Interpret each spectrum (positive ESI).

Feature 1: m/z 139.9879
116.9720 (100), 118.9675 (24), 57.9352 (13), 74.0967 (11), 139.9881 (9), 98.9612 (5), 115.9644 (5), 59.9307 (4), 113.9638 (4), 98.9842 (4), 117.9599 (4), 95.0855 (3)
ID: Likely inorganic or metal-containing ion. Estimated probability 0.80. Observed at 5.3 min.

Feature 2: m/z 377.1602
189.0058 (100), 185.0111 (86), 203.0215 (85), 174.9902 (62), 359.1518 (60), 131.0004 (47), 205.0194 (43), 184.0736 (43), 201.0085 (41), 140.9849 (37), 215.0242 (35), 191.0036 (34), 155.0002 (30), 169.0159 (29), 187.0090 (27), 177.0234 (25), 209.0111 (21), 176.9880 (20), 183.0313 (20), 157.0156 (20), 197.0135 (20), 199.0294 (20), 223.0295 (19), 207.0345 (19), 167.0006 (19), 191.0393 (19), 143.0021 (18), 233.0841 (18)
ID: Likely metal adduct ion. Estimated probability 0.64. Observed at 5.3 min.

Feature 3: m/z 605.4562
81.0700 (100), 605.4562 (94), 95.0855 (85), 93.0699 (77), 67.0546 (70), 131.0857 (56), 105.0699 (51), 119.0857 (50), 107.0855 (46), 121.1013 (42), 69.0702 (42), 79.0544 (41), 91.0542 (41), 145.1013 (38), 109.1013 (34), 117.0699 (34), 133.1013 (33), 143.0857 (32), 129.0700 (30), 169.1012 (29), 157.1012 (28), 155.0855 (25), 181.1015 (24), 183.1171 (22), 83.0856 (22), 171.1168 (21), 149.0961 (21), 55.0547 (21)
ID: Tentative composition C40H61O4+. Observed at 5.3 min.

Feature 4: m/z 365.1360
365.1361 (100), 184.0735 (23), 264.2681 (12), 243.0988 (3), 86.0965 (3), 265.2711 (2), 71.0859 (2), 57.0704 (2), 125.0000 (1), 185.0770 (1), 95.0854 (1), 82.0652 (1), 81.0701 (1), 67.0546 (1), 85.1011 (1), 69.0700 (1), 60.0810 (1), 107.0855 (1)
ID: Fragments with one fitting formula: 95.0854 C7H11+, 86.0965 C5H12N+, 71.0859 C5H11+, 57.0704 C4H9+. No confident formula. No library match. Observed at 5.3 min.

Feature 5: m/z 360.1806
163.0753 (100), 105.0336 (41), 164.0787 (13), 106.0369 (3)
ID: [M+NH4]+ of C20H22O5; best candidate, uncertain: Di(propylene glycol) dibenzoate, CC(COCC(C)OC(=O)c1ccccc1)OC(=O)c1ccccc1. Likely class: Benzene and substituted derivatives. Estimated probability 0.63. Observed at 5.3 min.
Ranked candidates for C20H22O5 [M+NH4]+: Di(propylene glycol) dibenzoate, CC(COCC(C)OC(=O)c1ccccc1)OC(=O)c1ccccc1 (0.63); 2-(2-benzoyloxypropoxy)propyl benzoate, CC(COC(=O)c1ccccc1)OCC(C)OC(=O)c1ccccc1 (0.14); 2-(1-benzoyloxypropan-2-yloxy)propyl benzoate, CC(COC(=O)c1ccccc1)OC(C)COC(=O)c1ccccc1 (0.06); 3-(3-benzoyloxypropoxy)propyl benzoate, O=C(OCCCOCCCOC(=O)c1ccccc1)c1ccccc1 (0.04); something else (0.13)

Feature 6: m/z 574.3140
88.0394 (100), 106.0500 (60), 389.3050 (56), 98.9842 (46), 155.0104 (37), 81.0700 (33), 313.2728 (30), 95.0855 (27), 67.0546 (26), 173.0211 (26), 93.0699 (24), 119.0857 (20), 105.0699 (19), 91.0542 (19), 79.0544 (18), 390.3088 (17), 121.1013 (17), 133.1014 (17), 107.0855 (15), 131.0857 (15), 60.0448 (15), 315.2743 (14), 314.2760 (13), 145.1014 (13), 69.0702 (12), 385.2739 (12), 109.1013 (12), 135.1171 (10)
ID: A weak lead: LPS 22:4, C28H48NO9P, [M+H]+. Estimated probability 0.67. Observed at 5.3 min.

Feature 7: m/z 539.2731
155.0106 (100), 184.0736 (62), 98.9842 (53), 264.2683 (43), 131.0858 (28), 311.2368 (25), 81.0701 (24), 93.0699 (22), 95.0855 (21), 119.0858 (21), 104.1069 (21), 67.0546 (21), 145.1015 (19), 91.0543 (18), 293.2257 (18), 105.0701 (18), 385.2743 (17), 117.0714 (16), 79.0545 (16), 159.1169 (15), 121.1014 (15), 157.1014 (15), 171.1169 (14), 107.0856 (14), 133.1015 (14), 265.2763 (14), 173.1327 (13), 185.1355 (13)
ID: Fragments with one fitting formula: 145.1015 C11H13+, 131.0858 C10H11+, 119.0858 C9H11+, 104.1069 C5H14NO+, 95.0855 C7H11+, 93.0699 C7H9+, 81.0701 C6H9+, 67.0546 C5H7+. No confident formula. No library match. Observed at 5.4 min.

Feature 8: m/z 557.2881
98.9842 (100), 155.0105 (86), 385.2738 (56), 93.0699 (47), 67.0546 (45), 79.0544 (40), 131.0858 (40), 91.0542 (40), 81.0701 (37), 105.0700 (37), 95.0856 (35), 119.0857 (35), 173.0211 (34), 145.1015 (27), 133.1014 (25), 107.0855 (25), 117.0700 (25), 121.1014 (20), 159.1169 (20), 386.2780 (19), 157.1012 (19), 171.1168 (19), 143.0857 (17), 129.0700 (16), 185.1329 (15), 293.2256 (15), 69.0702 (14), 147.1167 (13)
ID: A weak lead: LPG 22:6, C28H45O9P, [M+H]+. Estimated probability 0.63. Observed at 5.4 min.

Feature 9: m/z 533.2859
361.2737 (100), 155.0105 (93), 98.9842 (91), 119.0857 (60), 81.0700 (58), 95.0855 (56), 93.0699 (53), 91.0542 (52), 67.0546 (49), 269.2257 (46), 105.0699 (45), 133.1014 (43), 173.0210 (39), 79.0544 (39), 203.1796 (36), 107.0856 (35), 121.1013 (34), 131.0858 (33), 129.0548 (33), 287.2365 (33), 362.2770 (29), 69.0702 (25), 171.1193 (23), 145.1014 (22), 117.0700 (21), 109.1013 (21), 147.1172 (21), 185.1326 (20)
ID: A weak lead: LPG 20:4, C26H45O9P, [M+H]+. Estimated probability 0.62. Observed at 5.4 min.

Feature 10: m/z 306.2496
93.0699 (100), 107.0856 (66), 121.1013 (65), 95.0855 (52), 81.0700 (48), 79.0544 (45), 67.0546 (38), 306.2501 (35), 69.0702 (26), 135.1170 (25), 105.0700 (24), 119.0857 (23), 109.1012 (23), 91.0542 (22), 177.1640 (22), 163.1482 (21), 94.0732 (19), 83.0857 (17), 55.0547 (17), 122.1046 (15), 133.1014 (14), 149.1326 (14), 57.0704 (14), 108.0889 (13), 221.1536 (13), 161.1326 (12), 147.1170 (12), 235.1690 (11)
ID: Fragments with one fitting formula: 109.1012 C8H13+, 105.0700 C8H9+, 95.0855 C7H11+, 93.0699 C7H9+, 81.0700 C6H9+, 79.0544 C6H7+, 69.0702 C5H9+, 67.0546 C5H7+. No confident formula. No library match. Observed at 5.4 min.

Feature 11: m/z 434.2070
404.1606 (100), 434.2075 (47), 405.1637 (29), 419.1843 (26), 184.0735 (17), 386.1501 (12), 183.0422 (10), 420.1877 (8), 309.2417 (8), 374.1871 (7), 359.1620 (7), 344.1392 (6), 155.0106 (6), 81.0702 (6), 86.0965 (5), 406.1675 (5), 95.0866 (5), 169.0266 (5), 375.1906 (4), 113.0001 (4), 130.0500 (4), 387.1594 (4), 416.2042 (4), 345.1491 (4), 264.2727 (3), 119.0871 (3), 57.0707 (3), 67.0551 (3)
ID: Ion C25H28N3O4+, likely [M+H]+ of C25H27N3O4; structure open. Estimated probability 0.79. Observed at 5.4 min.

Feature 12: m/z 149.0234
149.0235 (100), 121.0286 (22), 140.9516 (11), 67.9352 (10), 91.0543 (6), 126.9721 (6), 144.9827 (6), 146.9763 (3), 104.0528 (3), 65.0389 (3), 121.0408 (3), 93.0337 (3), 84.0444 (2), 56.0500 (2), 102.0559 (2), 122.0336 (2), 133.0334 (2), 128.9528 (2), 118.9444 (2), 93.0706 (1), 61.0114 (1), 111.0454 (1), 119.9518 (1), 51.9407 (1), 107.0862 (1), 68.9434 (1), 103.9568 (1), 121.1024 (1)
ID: Mass differences fit CO to 121.0286. Ion formula C8H5O3+; adduct and structure open. Observed at 5.4 min.

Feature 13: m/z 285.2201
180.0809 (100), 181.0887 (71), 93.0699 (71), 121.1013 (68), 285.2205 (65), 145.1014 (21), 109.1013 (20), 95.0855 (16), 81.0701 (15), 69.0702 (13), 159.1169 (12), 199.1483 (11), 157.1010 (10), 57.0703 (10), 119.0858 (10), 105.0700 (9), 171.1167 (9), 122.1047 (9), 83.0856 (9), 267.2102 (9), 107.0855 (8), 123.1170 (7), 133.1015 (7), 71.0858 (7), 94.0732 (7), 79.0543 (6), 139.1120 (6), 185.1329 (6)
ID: Tentative composition C20H29O+. Estimated probability 0.88. Observed at 5.4 min.

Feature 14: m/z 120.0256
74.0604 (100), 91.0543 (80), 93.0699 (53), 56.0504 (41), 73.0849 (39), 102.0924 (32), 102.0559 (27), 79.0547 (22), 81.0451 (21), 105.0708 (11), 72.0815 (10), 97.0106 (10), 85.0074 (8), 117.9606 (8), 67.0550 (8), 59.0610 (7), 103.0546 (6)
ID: No confident formula. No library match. Observed at 5.4 min.

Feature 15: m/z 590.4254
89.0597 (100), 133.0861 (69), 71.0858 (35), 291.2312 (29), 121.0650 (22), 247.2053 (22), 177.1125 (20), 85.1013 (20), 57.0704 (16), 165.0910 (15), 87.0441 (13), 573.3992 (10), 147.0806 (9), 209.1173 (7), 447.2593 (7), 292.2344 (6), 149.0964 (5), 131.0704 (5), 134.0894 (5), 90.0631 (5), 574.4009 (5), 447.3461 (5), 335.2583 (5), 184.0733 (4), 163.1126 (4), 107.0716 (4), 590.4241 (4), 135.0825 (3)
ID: Mass differences fit NH3 to 573.3992. [M+NH4]+ of C31H56O9; a weak lead is CCCCCCCCCc1ccc(OCCOCCOCCOCCOCCOCCOCCOCCO)cc1 or something close to it. Likely class: Phenol ethers. Estimated probability 0.53. Observed at 5.4 min.
Ranked candidates for C31H56O9 [M+NH4]+: CCCCCCCCCc1ccc(OCCOCCOCCOCCOCCOCCOCCOCCO)cc1 (0.42); CCCCCCC(C)(C)c1ccc(OCCOCCOCCOCCOCCOCCOCCOCCO)cc1 (0.07); CCC(C)CCC(CC)c1ccc(OCCOCCOCCOCCOCCOCCOCCOCCO)cc1 (0.03); something else (0.48)

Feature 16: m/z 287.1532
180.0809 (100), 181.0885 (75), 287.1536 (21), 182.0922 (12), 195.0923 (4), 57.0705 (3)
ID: Ion C20H19N2+, likely [M+H]+ of C20H18N2; structure open. Estimated probability 0.71. Observed at 5.5 min.

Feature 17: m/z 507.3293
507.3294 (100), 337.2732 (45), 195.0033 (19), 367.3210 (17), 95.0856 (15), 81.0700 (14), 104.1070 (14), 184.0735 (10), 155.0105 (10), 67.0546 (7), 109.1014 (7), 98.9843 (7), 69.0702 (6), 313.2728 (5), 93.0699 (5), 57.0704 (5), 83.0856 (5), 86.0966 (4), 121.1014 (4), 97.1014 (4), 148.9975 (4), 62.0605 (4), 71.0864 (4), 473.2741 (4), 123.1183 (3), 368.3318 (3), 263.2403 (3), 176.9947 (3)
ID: [M+Na]+ of C27H48O7; a weak lead is CCCCCCCCCc1ccc(OCCOCCOCCOCCOCCOCCO)cc1 or something close to it. Another ion of the same compound would help confirm this. Estimated probability 0.51. Observed at 5.5 min.

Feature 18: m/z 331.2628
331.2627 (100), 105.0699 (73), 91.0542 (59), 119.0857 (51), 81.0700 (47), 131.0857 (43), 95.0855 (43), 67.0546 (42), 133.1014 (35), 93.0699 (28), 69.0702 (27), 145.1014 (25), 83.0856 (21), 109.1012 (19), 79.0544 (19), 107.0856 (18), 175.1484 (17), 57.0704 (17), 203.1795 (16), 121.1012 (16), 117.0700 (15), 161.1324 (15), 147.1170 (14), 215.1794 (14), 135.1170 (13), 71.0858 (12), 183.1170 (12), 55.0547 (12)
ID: Ion C22H35O2+, likely [M+H]+ of C22H34O2; structure open. Estimated probability 0.80. Observed at 5.5 min.

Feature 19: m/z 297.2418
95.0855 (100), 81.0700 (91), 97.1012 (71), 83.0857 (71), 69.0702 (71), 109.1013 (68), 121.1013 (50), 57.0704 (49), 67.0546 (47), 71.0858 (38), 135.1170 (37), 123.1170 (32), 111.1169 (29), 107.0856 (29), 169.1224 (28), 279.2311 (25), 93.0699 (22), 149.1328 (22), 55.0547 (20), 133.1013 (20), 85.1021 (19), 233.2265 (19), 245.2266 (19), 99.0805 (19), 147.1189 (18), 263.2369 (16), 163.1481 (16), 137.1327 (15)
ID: Mass differences fit H2O to 279.2311, CH2O2 + H2O to 233.2265. Ion formula C18H33O3+; adduct and structure open. A better scan would help confirm this. Estimated probability 0.94. Observed at 5.5 min.

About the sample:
Organism or sample type: Mus musculus
MS platform: Q-Exactive
Study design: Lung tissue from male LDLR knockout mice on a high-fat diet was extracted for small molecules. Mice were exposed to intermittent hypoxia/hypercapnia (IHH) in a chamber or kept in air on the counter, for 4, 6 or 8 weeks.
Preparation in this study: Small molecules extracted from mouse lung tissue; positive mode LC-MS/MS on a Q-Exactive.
Method: positive mode LC-MS/MS, Q-Exactive
Time: 6 weeks
Material: lung tissue
Medium: high-fat diet
Latitude and longitude as deposited: 32.84 N, 117.26 W
Setting: On counter
Genotype: LDLR knockout
Treatment: air control
Project: Mouse Lung Tissue Extract
